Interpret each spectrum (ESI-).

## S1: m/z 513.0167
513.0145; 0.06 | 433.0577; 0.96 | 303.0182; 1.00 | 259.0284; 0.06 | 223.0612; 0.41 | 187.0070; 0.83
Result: Ranked ion formulas (unconfirmed): C20H17O12S2- (score 0.18, explains 97%). Mass differences fit SO3 to 433.0577. Energy setting: 20.

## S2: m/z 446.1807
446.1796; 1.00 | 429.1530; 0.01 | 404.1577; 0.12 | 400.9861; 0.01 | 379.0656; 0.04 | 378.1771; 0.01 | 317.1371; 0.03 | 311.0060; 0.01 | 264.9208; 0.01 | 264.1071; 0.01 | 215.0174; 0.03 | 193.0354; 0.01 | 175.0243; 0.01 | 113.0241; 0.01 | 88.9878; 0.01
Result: Mass differences fit NH3 to 429.1530, C5H7NO3 to 317.1371. By mass alone: 113.0241 C5H5O3-. Energy setting: 15.

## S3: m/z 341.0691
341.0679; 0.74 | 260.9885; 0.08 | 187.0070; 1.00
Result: Ranked ion formulas (unconfirmed): C14H12F3N4OS- (score 0.29, explains 86%). Energy setting: 10.

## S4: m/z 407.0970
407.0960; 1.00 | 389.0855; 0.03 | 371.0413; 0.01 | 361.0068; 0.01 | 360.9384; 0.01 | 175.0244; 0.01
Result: Ranked ion formulas (unconfirmed): C19H19O10- (score 0.57, explains 51%); C12H24O13P- (score 0.29, explains 51%). If C19H19O10-: peaks explained: 389.0855 C19H17O9-, 175.0244 C6H7O6-. Mass differences fit H2O to 389.0855. Energy setting: 10.

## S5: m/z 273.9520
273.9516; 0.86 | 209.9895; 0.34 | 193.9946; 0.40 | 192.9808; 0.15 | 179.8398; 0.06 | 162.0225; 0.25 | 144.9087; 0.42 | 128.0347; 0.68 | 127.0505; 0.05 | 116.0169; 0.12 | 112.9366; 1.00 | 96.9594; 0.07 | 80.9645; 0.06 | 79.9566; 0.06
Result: Mass differences fit SO3 to 193.9946, C5H7NO3 to 144.9087. Energy setting: 20.

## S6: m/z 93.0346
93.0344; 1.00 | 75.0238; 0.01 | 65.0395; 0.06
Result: [M-H]- of C6H6O, probably Phenol, Oc1ccccc1. Class: Phenols. (p = 0.77). Energy setting: 30.
Candidates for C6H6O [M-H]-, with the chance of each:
Phenol, Oc1ccccc1, p=77%
3-methylidenecyclopenta-1,4-dien-1-ol, C=C1C=CC(O)=C1, p=3%
something else, p=20%
Peak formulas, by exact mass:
65.0395 C5H5- loss of CO
93.0344 C6H5O- precursor

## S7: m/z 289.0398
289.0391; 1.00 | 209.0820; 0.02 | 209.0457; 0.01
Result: Likely formula C11H14O7S ([M-H]-, ion C11H13O7S-). This scan alone may not settle the call. (p = 0.92). Energy setting: 10.
Candidates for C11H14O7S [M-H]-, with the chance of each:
4-Hydroxy-5-(4'-hydroxyphenyl)-valeric acid-4'-O-sulphate, O=C(O)CCC(O)Cc1ccc(OS(=O)(=O)O)cc1, p=9%
4-Hydroxy-5-(3'-hydroxyphenyl)-valeric acid-3'-O-sulphate, O=C(O)CCC(O)Cc1cccc(OS(=O)(=O)O)c1, p=5%
something else, p=86%
Peak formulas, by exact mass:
209.0457 C10H9O5- loss of CH4O2S
209.0820 C11H13O4- loss of SO3
289.0391 C11H13O7S- precursor

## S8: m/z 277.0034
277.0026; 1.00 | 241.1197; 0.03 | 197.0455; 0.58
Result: Best ion formula, uncertain: C9H9O8S-. (p = 0.66). Energy setting: 15.
Peak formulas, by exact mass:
197.0455 C9H9O5- loss of SO3
277.0026 C9H9O8S- precursor

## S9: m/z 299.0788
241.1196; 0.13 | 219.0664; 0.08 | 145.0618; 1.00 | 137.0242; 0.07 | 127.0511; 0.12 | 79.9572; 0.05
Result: Ranked ion formulas (unconfirmed): C14H11N4O4- (score 0.30, explains 64%). Energy setting: 30.

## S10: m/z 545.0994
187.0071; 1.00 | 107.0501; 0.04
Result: Ranked ion formulas (unconfirmed): C22H25O14S- (score 0.47, explains 100%). Energy setting: 30.

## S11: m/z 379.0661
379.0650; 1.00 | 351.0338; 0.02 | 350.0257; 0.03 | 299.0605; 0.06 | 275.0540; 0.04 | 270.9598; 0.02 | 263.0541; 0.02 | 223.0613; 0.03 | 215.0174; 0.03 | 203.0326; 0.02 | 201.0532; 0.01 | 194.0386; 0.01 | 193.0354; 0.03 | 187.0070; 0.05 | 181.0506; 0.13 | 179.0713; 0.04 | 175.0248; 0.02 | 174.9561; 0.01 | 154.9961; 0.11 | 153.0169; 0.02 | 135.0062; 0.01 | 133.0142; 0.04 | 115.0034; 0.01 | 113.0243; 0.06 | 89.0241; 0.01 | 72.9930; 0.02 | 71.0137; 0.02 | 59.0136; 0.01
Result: Mass differences fit C2H4 to 351.0338, C6H8O6 to 203.0326. By mass alone: 115.0034 C4H3O4-, 113.0243 C5H5O3-, 89.0241 C3H5O3-, 72.9930 C2HO3-, 71.0137 C3H3O2-, 59.0136 C2H3O2-. Often a marker: 113.0243 (hexuronic acid or hexose fragment); isomers are possible. Energy setting: 20.

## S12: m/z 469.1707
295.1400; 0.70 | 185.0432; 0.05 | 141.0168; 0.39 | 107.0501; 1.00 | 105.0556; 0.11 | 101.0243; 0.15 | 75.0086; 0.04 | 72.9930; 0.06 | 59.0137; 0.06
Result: By mass alone: 105.0556 C4H9O3-, 101.0243 C4H5O3-, 72.9930 C2HO3-, 59.0137 C2H3O2-. Energy setting: 40.

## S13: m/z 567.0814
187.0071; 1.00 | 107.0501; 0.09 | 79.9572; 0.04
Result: Ranked ion formulas (unconfirmed): C24H23O14S- (score 0.11, explains 100%). Energy setting: 40.

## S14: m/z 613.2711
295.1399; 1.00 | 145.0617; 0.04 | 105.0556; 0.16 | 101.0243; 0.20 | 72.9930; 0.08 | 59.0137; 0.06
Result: By mass alone: 105.0556 C4H9O3-, 101.0243 C4H5O3-, 72.9930 C2HO3-, 59.0137 C2H3O2-. Energy setting: 40.

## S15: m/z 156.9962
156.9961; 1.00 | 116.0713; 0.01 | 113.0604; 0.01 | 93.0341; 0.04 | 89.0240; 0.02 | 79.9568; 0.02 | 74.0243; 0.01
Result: [M-H]- of C6H6O3S; best candidate, uncertain: Benzenesulfonic acid, O=S(=O)(O)c1ccccc1. (p = 0.68). Energy setting: 20.
Candidates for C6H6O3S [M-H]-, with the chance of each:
Benzenesulfonic acid, O=S(=O)(O)c1ccccc1, p=68%
something else, p=32%
Peak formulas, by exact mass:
93.0341 C6H5O- loss of O2S
156.9961 C6H5O3S- precursor

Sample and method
Study organism: Homo sapiens
Data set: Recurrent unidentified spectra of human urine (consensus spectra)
